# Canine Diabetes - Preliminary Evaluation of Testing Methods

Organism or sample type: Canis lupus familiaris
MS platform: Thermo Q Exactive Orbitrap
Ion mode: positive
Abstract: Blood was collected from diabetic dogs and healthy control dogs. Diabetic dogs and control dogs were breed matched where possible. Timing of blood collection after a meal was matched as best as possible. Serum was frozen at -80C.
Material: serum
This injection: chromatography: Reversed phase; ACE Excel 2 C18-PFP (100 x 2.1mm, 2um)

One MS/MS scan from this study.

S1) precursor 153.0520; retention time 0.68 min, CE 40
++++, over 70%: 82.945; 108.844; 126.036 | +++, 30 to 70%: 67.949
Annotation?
Tentative composition C6H10NaO3+. Much of the strong signal is not assigned to this ion.
